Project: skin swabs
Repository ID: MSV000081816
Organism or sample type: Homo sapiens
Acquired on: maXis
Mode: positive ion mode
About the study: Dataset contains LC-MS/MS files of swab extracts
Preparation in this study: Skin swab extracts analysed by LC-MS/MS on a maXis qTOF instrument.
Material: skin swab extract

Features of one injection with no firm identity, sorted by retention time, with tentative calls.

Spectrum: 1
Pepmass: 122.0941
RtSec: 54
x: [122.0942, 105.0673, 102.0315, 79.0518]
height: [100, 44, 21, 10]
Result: Likely formula C6H13N ([M+Na]+, ion C6H13NNa+). Estimated probability 0.81.
Candidates for C6H13N [M+Na]+, with the chance of each: CC1CCCCN1 (0.26); hex-5-en-1-amine, C=CCCCCN (0.03); something else (0.71)

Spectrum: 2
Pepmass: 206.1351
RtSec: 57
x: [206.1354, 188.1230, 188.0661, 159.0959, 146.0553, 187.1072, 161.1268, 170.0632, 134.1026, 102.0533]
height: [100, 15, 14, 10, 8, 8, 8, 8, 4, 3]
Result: Precursor loses H2O to 188.1230. Small ions: 102.0533 C4H8NO2+. No formula scored well. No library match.

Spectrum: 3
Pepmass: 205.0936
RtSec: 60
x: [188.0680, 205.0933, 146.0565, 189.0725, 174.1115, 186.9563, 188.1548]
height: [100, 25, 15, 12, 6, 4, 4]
assignment: ["C9H11NNaO2+ (NH3 lost)", "C9H14N2NaO2+ precursor", "C7H9NNaO+ (C2H5NO lost)", null, null, null, null]
Result: Best ion formula, uncertain: C9H14N2NaO2+. This ion alone may not settle the call. Estimated probability 0.57.

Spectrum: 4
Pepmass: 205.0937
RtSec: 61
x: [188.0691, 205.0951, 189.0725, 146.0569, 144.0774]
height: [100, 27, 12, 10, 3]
assignment: ["C9H11NNaO2+ (NH3 lost)", "C9H14N2NaO2+ precursor", null, "C7H9NNaO+ (C2H5NO lost)", null]
Result: Best ion formula, uncertain: C9H14N2NaO2+. This ion alone may not settle the call. Estimated probability 0.67.

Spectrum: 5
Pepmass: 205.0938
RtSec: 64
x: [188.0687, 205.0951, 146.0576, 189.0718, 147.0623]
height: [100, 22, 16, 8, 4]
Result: Precursor loses NH3 to 188.0687. Formula candidates: C9H12F3N2+ (42% of fragment height); C9H14N2NaO2+ (80% of fragment height). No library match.

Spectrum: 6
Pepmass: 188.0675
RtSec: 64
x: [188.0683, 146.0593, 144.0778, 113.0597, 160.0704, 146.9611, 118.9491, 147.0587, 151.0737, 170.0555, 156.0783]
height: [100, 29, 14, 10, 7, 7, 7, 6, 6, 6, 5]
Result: Precursor loses H2O to 170.0555, CO2 to 144.0778. Formula candidates: C9H11NNaO2+ (65% of fragment height). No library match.

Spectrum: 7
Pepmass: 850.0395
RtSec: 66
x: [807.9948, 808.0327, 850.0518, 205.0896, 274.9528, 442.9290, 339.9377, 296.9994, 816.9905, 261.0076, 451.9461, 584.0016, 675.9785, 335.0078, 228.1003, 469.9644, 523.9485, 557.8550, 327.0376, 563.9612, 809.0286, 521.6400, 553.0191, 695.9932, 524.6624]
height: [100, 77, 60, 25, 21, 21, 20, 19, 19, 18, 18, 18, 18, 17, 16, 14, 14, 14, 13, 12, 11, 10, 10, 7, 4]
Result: Precursor loses C2H2O to 808.0327, C3H6 to 807.9948. No formula scored well. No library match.

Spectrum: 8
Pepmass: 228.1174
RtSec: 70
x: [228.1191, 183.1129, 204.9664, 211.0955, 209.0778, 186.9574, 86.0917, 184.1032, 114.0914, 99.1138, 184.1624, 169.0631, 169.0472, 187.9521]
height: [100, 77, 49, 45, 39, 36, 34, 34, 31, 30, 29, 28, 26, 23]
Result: Composition C9H19NNaO4+; not identified further. This ion alone may not settle the call.

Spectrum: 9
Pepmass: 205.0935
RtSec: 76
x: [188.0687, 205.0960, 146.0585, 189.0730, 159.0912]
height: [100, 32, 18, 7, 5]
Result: Best ion formula, uncertain: C6H13N4O4+. May be an in-source fragment.

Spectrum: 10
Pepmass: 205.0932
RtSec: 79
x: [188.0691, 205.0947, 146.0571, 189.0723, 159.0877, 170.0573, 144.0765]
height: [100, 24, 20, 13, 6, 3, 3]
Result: Formula candidates: C9H14N2NaO2+ (81% of fragment height); C9H12F3N2+ (33% of fragment height). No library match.

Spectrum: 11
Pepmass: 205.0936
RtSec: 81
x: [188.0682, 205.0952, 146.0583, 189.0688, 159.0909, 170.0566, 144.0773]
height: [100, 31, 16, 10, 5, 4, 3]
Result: Precursor loses NH3 to 188.0682. Formula candidates: C9H14N2NaO2+ (85% of fragment height); C9H12F3N2+ (36% of fragment height). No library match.

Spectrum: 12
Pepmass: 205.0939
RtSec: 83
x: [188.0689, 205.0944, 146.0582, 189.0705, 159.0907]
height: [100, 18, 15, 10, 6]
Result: Precursor loses NH3 to 188.0689. Formula candidates: C9H12F3N2+ (38% of fragment height); C9H14N2NaO2+ (80% of fragment height). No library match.

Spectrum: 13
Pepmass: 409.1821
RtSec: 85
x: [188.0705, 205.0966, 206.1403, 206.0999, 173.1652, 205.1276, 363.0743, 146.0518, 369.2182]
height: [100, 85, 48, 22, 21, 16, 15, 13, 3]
assignment: ["C11H10NO2+", "C11H13N2O2+", null, null, null, "C7H17N4O3+", null, null, null]
Result: Best ion formula, uncertain: C22H25N4O4+. Estimated probability 0.84.

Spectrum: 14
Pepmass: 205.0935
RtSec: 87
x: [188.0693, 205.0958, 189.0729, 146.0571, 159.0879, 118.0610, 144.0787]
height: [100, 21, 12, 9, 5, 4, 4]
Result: Formula candidates: C9H12F3N2+ (39% of fragment height); C9H14N2NaO2+ (69% of fragment height). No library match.

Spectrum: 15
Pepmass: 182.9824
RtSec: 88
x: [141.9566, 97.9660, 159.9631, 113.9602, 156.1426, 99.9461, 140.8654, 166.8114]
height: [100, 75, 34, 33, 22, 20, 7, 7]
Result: Reads as inorganic or metal-containing ion. This scan alone may not settle the call. Estimated probability 0.73.

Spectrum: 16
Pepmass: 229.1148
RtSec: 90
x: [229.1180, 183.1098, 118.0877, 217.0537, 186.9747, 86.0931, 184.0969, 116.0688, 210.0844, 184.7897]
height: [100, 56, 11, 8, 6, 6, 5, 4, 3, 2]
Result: Precursor loses CH2O2 to 183.1098. Small ions: 118.0877 C5H12NO2+, 116.0688 C5H10NO2+. No formula scored well. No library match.

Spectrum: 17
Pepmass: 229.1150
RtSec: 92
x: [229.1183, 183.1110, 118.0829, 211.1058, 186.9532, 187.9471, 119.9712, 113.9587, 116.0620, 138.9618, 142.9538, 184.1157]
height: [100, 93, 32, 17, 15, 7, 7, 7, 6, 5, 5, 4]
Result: Precursor loses H2O to 211.1058, CH2O2 to 183.1110. No formula scored well. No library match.

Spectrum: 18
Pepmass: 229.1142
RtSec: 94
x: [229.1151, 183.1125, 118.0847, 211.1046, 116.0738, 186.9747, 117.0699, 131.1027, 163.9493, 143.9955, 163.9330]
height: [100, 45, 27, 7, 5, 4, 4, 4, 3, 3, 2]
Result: Precursor loses H2O to 211.1046. Small ions: 118.0847 C5H12NO2+. No formula scored well. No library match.

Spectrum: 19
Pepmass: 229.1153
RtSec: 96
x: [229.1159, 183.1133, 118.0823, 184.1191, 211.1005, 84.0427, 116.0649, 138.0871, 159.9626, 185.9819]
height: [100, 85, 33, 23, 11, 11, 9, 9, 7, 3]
assignment: ["C10H17N2O4+ precursor", "C9H15N2O2+ (CH2O2 lost)", null, null, null, "C4H6NO+", null, null, null, null]
Result: Likely formula C10H16N2O4 ([M+H]+, ion C10H17N2O4+). Class: Carboxylic acids and derivatives. This scan alone may not settle the call. Estimated probability 0.82.
Candidates for C10H16N2O4 [M+H]+, with the chance of each: Pyroglutamylvaline, CC(C)C(NC(=O)C1CCC(=O)N1)C(=O)O (0.10); something else (0.90)
